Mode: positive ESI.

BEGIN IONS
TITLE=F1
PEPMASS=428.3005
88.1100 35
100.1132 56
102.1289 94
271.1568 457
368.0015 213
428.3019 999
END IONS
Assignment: Low-mass fragments fit 102.1289 C6H16N+, 100.1132 C6H14N+. Formula: undetermined. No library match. Retention time: 65 s.

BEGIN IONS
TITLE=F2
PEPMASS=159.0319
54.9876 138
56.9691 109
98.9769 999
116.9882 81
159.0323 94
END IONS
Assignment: Likely inorganic or metal-containing ion. Retention time: 158 s.

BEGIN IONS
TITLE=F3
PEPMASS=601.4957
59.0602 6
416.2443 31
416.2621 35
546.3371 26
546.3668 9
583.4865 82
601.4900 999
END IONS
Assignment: Precursor loses H2O to 583.4865. Low-mass fragments fit 59.0602 C2H7N2+. Formula: undetermined. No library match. Retention time: 136 s.

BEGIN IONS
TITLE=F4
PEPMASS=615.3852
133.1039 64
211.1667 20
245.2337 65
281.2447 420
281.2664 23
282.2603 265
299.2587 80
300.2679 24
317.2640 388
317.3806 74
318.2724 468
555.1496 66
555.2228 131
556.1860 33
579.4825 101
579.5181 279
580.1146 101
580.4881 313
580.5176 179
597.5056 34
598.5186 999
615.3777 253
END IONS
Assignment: Tentative composition C34H56NaO8+. This ion alone may not settle the call. Retention time: 178 s.

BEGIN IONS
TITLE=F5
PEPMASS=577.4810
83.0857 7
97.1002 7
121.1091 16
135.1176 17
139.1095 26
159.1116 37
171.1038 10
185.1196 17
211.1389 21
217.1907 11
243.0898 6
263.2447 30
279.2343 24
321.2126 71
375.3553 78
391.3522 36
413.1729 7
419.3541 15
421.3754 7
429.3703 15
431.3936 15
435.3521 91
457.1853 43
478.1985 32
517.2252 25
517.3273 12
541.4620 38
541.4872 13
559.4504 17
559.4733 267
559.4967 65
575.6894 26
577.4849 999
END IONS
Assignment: Tentative composition C36H65O5+. Retention time: 134 s.

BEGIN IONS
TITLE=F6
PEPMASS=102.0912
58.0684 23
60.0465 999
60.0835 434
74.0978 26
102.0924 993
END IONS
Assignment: Tentative composition C5H12NO+. Retention time: 61 s.

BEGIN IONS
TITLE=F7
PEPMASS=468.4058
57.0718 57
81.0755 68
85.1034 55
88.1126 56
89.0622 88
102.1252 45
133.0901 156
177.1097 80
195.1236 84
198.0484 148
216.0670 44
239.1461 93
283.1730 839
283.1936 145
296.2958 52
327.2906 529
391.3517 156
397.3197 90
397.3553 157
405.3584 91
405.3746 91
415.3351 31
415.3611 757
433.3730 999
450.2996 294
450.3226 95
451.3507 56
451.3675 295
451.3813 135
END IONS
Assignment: Precursor loses NH3 to 451.3813, H2O + NH3 to 433.3730. Low-mass fragments fit 88.1126 C5H14N+. Formula: undetermined. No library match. Retention time: 121 s.

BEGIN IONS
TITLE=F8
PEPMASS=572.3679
100.1177 10
104.1070 35 C5H14NO+
146.9786 15
367.3280 16
430.9822 9
443.2075 14
510.1878 9
512.1387 14
512.2893 22
513.2974 342 C25H47NaO7P+ (C3H9N lost)
528.1909 20
570.7325 10
572.3724 999 C28H56NNaO7P+ precursor
END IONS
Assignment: C28H56NNaO7P+; most likely C28H56NO7P as [M+Na]+. No structure assigned. Likely class: Glycerophospholipids. Retention time: 155 s.

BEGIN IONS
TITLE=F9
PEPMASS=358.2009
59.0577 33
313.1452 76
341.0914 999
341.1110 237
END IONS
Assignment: Tentative composition C21H28NO4+. Much of the strong signal is not assigned to this ion. Retention time: 62 s.

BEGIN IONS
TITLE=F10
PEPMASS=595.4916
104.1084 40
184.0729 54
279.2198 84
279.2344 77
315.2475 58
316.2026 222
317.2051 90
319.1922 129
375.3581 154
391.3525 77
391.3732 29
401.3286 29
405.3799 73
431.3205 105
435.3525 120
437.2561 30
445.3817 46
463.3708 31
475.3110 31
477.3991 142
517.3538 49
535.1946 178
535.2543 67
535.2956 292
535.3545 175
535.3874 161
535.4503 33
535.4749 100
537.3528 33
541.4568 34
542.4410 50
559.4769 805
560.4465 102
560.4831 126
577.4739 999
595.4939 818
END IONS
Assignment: Tentative composition C36H67O6+. Retention time: 132 s.

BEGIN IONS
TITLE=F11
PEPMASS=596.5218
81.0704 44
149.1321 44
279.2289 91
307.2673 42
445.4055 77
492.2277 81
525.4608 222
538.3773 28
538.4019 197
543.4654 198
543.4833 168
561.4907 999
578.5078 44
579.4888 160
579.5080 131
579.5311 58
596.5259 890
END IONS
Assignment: Tentative formulas, best first: C36H70NO5+, score 0.44. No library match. Retention time: 170 s.

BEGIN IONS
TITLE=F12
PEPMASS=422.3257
81.0703 113 C6H9+
85.0294 38 C4H5O2+
377.2691 121 C23H37O4+ (C2H7N lost)
422.3300 999 C25H44NO4+ precursor
END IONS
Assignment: Tentative composition C25H44NO4+. Retention time: 60 s.

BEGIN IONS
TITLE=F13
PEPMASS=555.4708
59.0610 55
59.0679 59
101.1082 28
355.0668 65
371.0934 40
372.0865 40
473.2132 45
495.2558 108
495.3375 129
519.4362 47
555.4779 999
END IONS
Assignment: Low-mass fragments fit 101.1082 C5H13N2+, 59.0610 C2H7N2+. Formula: undetermined. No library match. Retention time: 162 s.

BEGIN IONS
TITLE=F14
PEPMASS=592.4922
95.0843 30
104.1064 23
181.1253 27
184.0716 41
265.2222 33
277.2140 76
279.2295 132
290.1530 35
295.1940 99
339.2488 134
340.2595 141
397.2960 41 C23H41O5+
425.3410 84
427.3671 158
428.2166 42
461.3710 230
472.1479 78
472.1736 33
507.3183 46
510.3589 23
512.4255 35
521.4482 73
532.2587 35
532.2811 47
532.3275 359
533.2617 103
534.3000 82
534.3616 177
539.4402 36
539.4544 68
556.4442 84
557.4612 999 C36H61O4+ (H2O + NH3 lost)
574.4365 24
574.4610 89
575.4286 46
575.4706 694 C36H63O5+ (NH3 lost)
END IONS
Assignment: C36H66NO5+; most likely C36H65NO5 as [M+H]+. No structure assigned. Retention time: 126 s.
Ranked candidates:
CC(C(O)C(O)C(O)C(O)C(O)CN)C1CCC2(C)C1CCC1(C)C2CCC2C3(C)CCC(C)C(C)(C)C3CCC21C as [M+H]+: 23%
2-heptacosyl-2,5,7-trihydroxy-3H-chromen-4-one, CCCCCCCCCCCCCCCCCCCCCCCCCCCC1(O)CC(=O)c2c(O)cc(O)cc2O1 as [M+NH4]+: 6%
not listed: 71%

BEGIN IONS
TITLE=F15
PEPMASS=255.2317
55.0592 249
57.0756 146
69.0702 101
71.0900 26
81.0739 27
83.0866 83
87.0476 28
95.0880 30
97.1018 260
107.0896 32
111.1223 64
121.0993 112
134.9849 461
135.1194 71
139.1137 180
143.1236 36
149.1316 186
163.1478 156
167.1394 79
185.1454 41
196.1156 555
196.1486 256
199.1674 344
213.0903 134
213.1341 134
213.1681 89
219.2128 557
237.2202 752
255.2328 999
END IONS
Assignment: C16H31O2+; most likely C16H30O2 as [M+H]+. No structure assigned. Retention time: 128 s.

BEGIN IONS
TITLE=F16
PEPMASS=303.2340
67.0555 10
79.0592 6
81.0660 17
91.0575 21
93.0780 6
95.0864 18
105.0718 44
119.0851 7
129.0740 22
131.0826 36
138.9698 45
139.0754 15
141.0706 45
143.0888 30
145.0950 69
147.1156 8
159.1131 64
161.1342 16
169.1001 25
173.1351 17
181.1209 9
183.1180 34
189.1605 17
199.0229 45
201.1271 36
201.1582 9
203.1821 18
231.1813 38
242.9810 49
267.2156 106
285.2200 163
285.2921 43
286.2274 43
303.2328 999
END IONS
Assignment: Precursor loses 2 H2O to 267.2156. Low-mass fragments fit 95.0864 C7H11+. Formula: undetermined. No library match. Retention time: 120 s.

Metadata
Run type: pooled QC
Method: QTOF positive mode
Study: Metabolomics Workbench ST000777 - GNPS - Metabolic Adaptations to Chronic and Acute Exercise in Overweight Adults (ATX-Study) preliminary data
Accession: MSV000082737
